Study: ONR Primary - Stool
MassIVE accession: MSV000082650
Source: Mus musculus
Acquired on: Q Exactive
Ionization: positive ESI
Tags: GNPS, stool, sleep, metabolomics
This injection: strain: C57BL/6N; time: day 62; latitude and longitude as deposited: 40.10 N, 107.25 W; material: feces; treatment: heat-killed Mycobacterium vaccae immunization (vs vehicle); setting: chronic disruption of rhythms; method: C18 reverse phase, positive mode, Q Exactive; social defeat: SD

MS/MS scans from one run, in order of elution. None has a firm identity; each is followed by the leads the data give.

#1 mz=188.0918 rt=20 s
(70.0655,0.095)[C4H8N+]  (72.0811,0.450)[C4H10N+]  (82.0654,0.083)[C5H8N+]  (84.0810,0.203)[C5H10N+]  (96.0810,0.104)[C6H10N+ loss of C2H4O4]  (100.0758,0.426)[C5H10NO+ loss of C3H4O3]  (114.0664,0.113)  (114.0915,0.155)[C6H12NO+ loss of C2H2O3]  (124.0758,0.085)[C7H10NO+ loss of CH2O2 + H2O]  (128.0708,0.845)[C6H10NO2+ loss of C2H4O2]  (142.0865,1.000)[C7H12NO2+ loss of CH2O2]  (142.1228,0.121)  (147.0140,0.085)  (170.0638,0.743)  (170.0797,0.093)  (170.1172,0.147)  (171.1495,0.222)  (188.0907,0.537)[C8H14NO4+ (precursor)]
Interpretation: C8H14NO4+; most likely C8H13NO4 as [M+H]+. No structure assigned. (p = 0.88)

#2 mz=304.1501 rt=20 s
(70.0655,0.081)[C4H8N+]  (72.0811,0.044)[C4H10N+]  (84.0810,0.151)[C5H10N+]  (102.0550,0.045)[C4H8NO2+]  (114.0552,0.272)[C5H8NO2+]  (128.0710,0.040)  (130.0864,0.077)[C6H12NO2+]  (141.1025,0.087)[C7H13N2O+]  (142.0867,0.054)[C7H12NO2+]  (147.1131,0.042)[C6H15N2O2+]  (157.0973,0.054)[C7H13N2O2+]  (168.1134,0.036)  (185.0923,1.000)[C8H13N2O3+]  (186.0765,0.057)[C8H12NO4+]  (196.1082,0.037)  (240.1353,0.053)[C11H18N3O3+ loss of CH2O2 + H2O]  (286.1399,0.308)[C12H20N3O5+ loss of H2O]  (304.1515,0.135)[C12H22N3O6+ (precursor)]
Interpretation: [M+H]+ of C12H21N3O6, probably Nicotianamine, NC(CCNC(CCN1CCC1C(=O)O)C(=O)O)C(=O)O. Class: Carboxylic acids and derivatives. (p = 0.74).
Chance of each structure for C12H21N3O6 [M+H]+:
  Nicotianamine, NC(CCNC(CCN1CCC1C(=O)O)C(=O)O)C(=O)O (74%)
  something else (26%)

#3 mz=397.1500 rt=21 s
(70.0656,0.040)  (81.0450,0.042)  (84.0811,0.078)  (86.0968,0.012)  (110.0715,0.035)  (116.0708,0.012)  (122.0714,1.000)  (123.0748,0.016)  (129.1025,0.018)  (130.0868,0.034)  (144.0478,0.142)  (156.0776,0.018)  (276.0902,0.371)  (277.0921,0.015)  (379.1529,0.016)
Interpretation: Low-mass fragments fit 122.0714 C6H8N3+, 84.0811 C5H10N+. Formula candidates: C20H21N4O5+, score 0.32. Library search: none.

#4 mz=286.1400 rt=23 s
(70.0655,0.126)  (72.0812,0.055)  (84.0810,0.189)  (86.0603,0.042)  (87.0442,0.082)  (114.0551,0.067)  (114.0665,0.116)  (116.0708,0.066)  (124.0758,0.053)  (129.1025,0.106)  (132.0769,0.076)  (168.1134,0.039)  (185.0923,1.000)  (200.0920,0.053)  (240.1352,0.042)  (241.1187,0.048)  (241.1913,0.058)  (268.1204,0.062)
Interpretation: Formula candidates: C12H20N3O5+, score 0.88. The first would be C12H19N3O5 as [M+H]+. If C12H20N3O5+: assigned ions: 241.1187 C11H17N2O4+, 240.1352 C11H18N3O3+, 200.0920 C9H14NO4+, 185.0923 C8H13N2O3+, 132.0769 C4H10N3O2+, 129.1025 C6H13N2O+, 124.0758 C7H10NO+, 116.0708 C5H10NO2+, 114.0665 C4H8N3O+, 114.0551 C5H8NO2+, 87.0442 C4H7O2+, 86.0603 C4H8NO+, 84.0810 C5H10N+, 72.0812 C4H10N+, 70.0655 C4H8N+. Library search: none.

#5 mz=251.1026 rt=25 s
(70.0656,0.243)[C4H8N+]  (84.0810,0.599)[C5H10N+]  (87.0443,1.000)[C4H7O2+]  (118.0651,0.634)[C8H8N+]  (120.0810,0.593)[C8H10N+]  (121.0760,0.239)[C7H9N2+]  (136.0758,0.270)[C8H10NO+]  (144.0445,0.277)[C9H6NO+]  (150.0553,0.205)[C8H8NO2+]  (153.0664,0.230)[C7H9N2O2+ loss of C5H6O2]  (161.0711,0.830)[C9H9N2O+ loss of C3H6O3]  (167.0817,0.997)[C8H11N2O2+ loss of C4H4O2]  (168.0656,0.387)[C8H10NO3+ loss of C4H5NO]  (172.0392,0.516)[C10H6NO2+ loss of C2H9NO2]  (182.0813,0.378)[C9H12NO3+ loss of C3H3NO]  (207.0768,0.850)[C10H11N2O3+ loss of C2H4O]  (208.0616,0.303)[C10H10NO4+ loss of C2H5N]  (235.1086,0.295)
Interpretation: Best ion formula, uncertain: C12H15N2O4+. (p = 0.54)

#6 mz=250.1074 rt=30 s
(70.0653,0.065)[C4H8N+]  (72.0809,0.025)[C4H10N+]  (84.0807,0.099)[C5H10N+]  (87.0441,0.062)[C4H7O2+]  (95.0602,0.025)  (110.0711,0.028)  (136.0620,0.123)  (163.0863,0.024)  (164.0700,0.060)[C9H10NO2+ loss of C4H6O2]  (168.1126,0.024)  (177.1376,0.065)  (188.0714,0.117)[C11H10NO2+ loss of C2H6O2]  (190.0856,0.034)[C11H12NO2+ loss of C2H4O2]  (204.1011,0.059)  (208.0612,0.162)[C10H10NO4+ loss of C3H6]  (222.0768,0.026)[C11H12NO4+ loss of C2H4]  (232.0791,0.031)  (250.1068,1.000)[C13H16NO4+ (precursor)]
Interpretation: Best ion formula, uncertain: C13H16NO4+. (p = 0.57)

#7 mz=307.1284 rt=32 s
(70.0654,0.059)[C4H8N+]  (84.0811,0.354)[C5H10N+]  (86.0965,0.034)[C5H12N+]  (87.0442,0.049)[C4H7O2+]  (111.0444,0.038)[C6H7O2+]  (116.0709,0.037)[C5H10NO2+]  (122.0715,0.082)  (130.0864,0.076)[C6H12NO2+]  (146.0600,0.040)[C9H8NO+]  (160.0756,0.080)[C10H10NO+]  (164.0818,0.166)  (178.1230,0.040)[C11H16NO+]  (179.0816,0.043)[C9H11N2O2+]  (195.1144,0.038)  (261.0861,0.142)  (277.2979,0.039)  (289.1158,0.045)  (307.1292,1.000)[C15H19N2O5+ (precursor)]
Interpretation: Best ion formula, uncertain: C15H19N2O5+. This ion alone may not settle the call. (p = 0.61)

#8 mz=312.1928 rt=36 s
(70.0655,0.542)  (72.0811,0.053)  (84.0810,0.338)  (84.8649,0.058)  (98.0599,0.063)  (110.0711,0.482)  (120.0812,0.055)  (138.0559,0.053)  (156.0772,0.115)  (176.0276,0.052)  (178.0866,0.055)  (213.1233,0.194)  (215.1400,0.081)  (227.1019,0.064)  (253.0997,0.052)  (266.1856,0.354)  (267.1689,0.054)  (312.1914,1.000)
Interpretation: Low-mass fragments fit 120.0812 C8H10N+, 110.0711 C5H8N3+, 84.0810 C5H10N+, 72.0811 C4H10N+, 70.0655 C4H8N+. Formula candidates: C15H26N3O4+, score 0.33. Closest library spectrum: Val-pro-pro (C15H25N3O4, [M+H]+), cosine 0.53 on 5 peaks; too weak to name it.

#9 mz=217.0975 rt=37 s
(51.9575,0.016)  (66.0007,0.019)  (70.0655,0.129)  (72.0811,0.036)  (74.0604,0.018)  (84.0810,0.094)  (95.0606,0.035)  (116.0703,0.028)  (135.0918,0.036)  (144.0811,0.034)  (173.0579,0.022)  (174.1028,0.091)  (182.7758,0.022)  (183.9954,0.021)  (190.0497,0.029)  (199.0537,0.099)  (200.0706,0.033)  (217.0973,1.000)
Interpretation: Best ion formula, uncertain: C12H13N2O2+.

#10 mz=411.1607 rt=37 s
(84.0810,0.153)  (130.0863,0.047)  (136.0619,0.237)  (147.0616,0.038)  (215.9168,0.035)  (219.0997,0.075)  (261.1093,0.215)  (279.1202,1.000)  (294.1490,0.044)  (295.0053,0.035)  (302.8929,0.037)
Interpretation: Neutral losses: C5H8O4 to 279.1202. Low-mass fragments fit 136.0619 C5H6N5+, 84.0810 C5H10N+. No formula scored well. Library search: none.

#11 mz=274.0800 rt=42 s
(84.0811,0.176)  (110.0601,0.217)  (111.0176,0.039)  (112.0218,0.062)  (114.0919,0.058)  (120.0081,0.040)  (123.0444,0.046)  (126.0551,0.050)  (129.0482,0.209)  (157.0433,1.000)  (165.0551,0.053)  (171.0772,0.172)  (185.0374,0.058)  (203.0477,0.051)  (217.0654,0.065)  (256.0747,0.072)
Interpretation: Low-mass fragments fit 126.0551 C6H8NO2+, 110.0601 C6H8NO+, 84.0811 C5H10N+. No formula scored well. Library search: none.

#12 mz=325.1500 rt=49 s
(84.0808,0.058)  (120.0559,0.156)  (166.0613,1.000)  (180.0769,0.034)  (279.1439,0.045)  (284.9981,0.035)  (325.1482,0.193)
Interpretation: Low-mass fragments fit 120.0559 C6H6N3+, 84.0808 C5H10N+. Formula candidates: C14H21N4O5+, score 0.22. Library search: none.

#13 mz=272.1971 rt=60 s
(68.0735,0.032)  (70.0656,0.031)  (72.0810,0.043)[C4H10N+]  (84.0810,0.047)[C5H10N+]  (99.0918,0.087)[C5H11N2+]  (100.0759,1.000)[C5H10NO+]  (114.0665,0.058)[C4H8N3O+]  (114.0915,0.188)[C6H12NO+]  (128.0704,0.052)[C6H10NO2+]  (171.1502,0.287)[C9H19N2O+]  (212.1763,0.637)[C11H22N3O+ loss of C2H4O2]  (213.1602,0.295)[C11H21N2O2+ loss of C2H5NO]  (230.1870,0.264)[C11H24N3O2+ loss of C2H2O]  (272.1973,0.179)[C13H26N3O3+ (precursor)]
Interpretation: Tentatively N-[4-[3-acetamidopropyl(acetyl)amino]butyl]acetamide, CC(=O)NCCCCN(CCCNC(C)=O)C(C)=O (C13H25N3O3, [M+H]+). Class: Carboxylic acids and derivatives. (p = 0.56).
Chance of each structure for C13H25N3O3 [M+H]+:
  N-[4-[3-acetamidopropyl(acetyl)amino]butyl]acetamide, CC(=O)NCCCCN(CCCNC(C)=O)C(C)=O (56%)
  something else (44%)

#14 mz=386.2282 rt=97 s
(66.9705,0.038)  (110.0713,0.454)[C5H8N3+]  (156.0773,0.073)[C6H10N3O2+]  (340.2244,0.200)[C17H30N3O4+ loss of CH2O2]  (386.2288,1.000)[C18H32N3O6+ (precursor)]
Interpretation: Best ion formula, uncertain: C18H32N3O6+. Class: Carboxylic acids and derivatives. (p = 0.62)

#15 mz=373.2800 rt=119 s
(54.0551,0.063)  (70.0657,0.116)[C4H8N+]  (73.0191,0.073)  (84.0810,1.000)[C5H10N+]  (86.0965,0.336)[C5H12N+]  (114.0665,0.954)[C4H8N3O+]  (129.1024,0.897)[C6H13N2O+]  (157.8771,0.088)  (197.1656,0.121)[C11H21N2O+]  (304.0154,0.086)  (311.9286,0.102)  (373.2819,0.310)[C18H37N4O4+ (precursor)]
Interpretation: C18H37N4O4+; most likely C18H36N4O4 as [M+H]+. No structure assigned. A better scan would help confirm this. (p = 0.77)
